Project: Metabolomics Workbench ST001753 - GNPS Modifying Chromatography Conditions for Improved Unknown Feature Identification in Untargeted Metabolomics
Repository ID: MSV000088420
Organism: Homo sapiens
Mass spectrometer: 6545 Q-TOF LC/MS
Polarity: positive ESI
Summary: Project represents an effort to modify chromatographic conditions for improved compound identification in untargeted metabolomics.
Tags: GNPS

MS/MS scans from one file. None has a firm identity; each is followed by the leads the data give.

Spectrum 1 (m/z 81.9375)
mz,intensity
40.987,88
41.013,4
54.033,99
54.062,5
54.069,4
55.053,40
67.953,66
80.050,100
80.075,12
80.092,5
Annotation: No annotation.

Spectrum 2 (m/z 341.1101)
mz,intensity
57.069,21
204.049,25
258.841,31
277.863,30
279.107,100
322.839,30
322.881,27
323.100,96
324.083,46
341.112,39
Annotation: Neutral losses: NH3 to 324.083, H2O to 323.100. Small ions: 57.069 C4H9+. Tentative formulas, best first: C13H17N4O7+ 0.42.

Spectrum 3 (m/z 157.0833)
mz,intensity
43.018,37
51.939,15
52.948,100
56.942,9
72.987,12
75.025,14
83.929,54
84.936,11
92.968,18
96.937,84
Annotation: Reads as inorganic or metal-containing ion.

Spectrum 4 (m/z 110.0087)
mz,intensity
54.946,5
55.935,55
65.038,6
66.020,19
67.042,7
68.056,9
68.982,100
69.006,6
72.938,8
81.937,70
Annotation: Reads as inorganic or metal-containing ion.

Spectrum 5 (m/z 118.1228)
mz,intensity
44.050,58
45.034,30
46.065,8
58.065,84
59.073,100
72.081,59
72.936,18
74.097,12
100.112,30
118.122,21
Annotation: [M+H]+ of C6H15NO, probably N,N-Diethylethanolamine, CCN(CC)CCO.
Assigned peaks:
- 118.122 = C6H16NO+ (precursor)
- 100.112 = C6H14N+ loss of H2O
- 74.097 = C4H12N+ loss of C2H4O
- 72.081 = C4H10N+ loss of C2H6O
- 58.065 = C3H8N+ loss of C3H8O
- 46.065 = C2H8N+ loss of C4H8O
- 45.034 = C2H5O+ loss of C4H11N
- 44.050 = C2H6N+ loss of C4H10O
Possible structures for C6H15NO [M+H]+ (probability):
- 0.80 N,N-Diethylethanolamine, CCN(CC)CCO
- 0.20 other

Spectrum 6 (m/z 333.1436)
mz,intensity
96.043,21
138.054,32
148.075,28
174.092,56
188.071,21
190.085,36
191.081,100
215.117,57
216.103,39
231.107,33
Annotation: Likely formula C17H20N2O5 ([M+H]+, ion C17H21N2O5+).
Assigned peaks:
- 215.117 = C13H15N2O+
- 191.081 = C10H11N2O2+
- 190.085 = C11H12NO2+
- 188.071 = C11H10NO2+
- 174.092 = C11H12NO+
- 148.075 = C9H10NO+
- 138.054 = C7H8NO2+
- 96.043 = C5H6NO+

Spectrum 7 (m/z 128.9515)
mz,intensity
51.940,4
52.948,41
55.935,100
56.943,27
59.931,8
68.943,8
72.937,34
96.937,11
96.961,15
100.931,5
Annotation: Reads as inorganic or metal-containing ion.

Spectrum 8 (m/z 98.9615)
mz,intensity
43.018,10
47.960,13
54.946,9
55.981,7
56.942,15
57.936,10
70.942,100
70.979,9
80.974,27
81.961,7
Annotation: Reads as inorganic or metal-containing ion.

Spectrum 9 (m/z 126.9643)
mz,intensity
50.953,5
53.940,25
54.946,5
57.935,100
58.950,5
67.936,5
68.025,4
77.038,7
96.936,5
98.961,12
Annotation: Reads as inorganic or metal-containing ion.

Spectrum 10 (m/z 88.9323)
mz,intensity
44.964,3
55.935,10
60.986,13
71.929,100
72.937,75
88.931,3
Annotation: Reads as inorganic or metal-containing ion.

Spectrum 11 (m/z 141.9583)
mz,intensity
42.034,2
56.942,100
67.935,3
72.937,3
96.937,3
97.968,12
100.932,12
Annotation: Reads as inorganic or metal-containing ion.

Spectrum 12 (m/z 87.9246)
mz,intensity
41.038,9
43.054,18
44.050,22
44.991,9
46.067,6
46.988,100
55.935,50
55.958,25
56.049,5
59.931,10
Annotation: Reads as inorganic or metal-containing ion.

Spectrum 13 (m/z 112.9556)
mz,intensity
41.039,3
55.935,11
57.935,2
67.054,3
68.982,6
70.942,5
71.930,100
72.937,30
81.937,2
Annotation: Reads as inorganic or metal-containing ion.

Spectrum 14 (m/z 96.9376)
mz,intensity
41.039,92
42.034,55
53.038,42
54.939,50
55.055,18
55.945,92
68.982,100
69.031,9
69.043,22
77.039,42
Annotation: Reads as inorganic or metal-containing ion.

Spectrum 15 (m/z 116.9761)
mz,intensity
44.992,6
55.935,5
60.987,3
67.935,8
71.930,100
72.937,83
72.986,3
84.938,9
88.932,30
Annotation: Reads as inorganic or metal-containing ion.
